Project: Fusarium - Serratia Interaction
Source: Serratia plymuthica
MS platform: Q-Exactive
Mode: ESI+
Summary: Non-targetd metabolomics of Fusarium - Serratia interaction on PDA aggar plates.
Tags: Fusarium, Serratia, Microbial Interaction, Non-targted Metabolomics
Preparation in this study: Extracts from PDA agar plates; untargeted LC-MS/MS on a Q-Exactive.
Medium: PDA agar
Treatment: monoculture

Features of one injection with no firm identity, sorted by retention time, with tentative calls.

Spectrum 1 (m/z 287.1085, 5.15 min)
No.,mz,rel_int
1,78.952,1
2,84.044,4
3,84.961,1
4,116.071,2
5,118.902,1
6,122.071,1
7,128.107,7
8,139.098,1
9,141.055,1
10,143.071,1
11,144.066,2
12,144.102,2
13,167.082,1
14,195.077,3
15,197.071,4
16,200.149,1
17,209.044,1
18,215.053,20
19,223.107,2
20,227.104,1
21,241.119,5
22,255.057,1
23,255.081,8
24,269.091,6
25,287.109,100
Small ions: 143.071 C7H11O3+, 122.071 C6H8N3+, 84.044 C4H6NO+. Often a marker: 84.044 (glutamate or glutamine fragment); isomers are possible. No confident formula. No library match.

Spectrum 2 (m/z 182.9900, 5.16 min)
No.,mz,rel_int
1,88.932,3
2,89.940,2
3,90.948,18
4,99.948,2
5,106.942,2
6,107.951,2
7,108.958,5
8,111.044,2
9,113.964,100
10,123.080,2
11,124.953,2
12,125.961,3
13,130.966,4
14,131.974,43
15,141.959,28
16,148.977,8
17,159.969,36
Likely inorganic or metal-containing ion. (p = 0.80)

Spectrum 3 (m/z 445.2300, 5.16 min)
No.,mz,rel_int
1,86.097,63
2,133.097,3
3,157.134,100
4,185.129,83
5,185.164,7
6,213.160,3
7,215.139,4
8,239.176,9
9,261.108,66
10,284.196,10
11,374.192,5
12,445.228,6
Tentative composition C19H33N4O8+. (p = 0.80).
Peak formulas, by exact mass: 86.097 C5H12N+; 157.134 C8H17N2O+; 185.129 C9H17N2O2+; 239.176 C13H23N2O2+; 261.108 C10H17N2O6+; 284.196 C14H26N3O3+; 374.192 C16H28N3O7+ (loss of C3H5NO); 445.228 precursor

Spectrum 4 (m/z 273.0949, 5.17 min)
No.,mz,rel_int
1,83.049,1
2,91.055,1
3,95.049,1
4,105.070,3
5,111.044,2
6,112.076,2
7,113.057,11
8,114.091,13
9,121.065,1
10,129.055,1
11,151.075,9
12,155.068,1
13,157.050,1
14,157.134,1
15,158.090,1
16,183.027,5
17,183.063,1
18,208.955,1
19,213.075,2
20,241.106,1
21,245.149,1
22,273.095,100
Ion C10H18NaO7+, likely [M+Na]+ of C10H18O7; structure open. Another ion of the same compound would help confirm this. (p = 0.76).
Peak formulas, by exact mass: 83.049 C5H7O+; 91.055 C7H7+; 95.049 C6H7O+; 105.070 C8H9+; 111.044 C6H7O2+; 113.057 C4H10NaO2+; 121.065 C8H9O+; 129.055 C6H9O3+; 151.075 C9H11O2+; 155.068 C6H12NaO3+; 157.050 C7H9O4+; 183.027 C6H8NaO5+ (loss of C4H10O2); 183.063 C7H12NaO4+ (loss of C3H6O3); 213.075 C10H13O5+ (loss of H5NaO2); 273.095 precursor

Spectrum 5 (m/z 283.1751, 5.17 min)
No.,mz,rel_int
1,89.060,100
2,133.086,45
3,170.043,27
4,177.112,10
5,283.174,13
Likely Hexaethylene glycol, OCCOCCOCCOCCOCCOCCO (C12H26O7, [M+H]+). (p = 0.82).
Chance of each structure for C12H26O7 [M+H]+: Hexaethylene glycol, OCCOCCOCCOCCOCCOCCO, p=0.82; other, p=0.18
Peak formulas, by exact mass: 89.060 C4H9O2+ from *CCOCCO; 133.086 C6H13O3+ from *CCOCCOCCO; 177.112 C8H17O4+ from *CCOCCOCCOCCO; 283.174 precursor

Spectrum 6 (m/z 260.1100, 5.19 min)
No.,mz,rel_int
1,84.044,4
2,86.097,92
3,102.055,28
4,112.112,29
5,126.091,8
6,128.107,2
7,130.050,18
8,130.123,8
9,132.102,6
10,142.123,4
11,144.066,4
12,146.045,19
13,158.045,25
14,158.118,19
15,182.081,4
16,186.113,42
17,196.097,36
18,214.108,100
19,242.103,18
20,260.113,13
Small ions: 158.118 C8H16NO2+, 130.123 C7H16NO+, 102.055 C4H8NO2+, 86.097 C5H12N+. Often a marker: 86.097 (leucine or isoleucine immonium); isomers are possible. No confident formula. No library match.

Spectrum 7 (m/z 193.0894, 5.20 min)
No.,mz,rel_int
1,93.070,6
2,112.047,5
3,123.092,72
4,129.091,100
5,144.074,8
No confident formula. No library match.

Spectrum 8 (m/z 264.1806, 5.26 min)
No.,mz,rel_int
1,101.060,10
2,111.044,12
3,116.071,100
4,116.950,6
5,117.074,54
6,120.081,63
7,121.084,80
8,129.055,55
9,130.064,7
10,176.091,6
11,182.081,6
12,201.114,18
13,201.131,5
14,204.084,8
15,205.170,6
Tentative composition C12H26NO5+. (p = 0.88).
Peak formulas, by exact mass: 101.060 C5H9O2+; 111.044 C6H7O2+; 129.055 C6H9O3+; 176.091 C7H14NO4+ (loss of C5H12O)
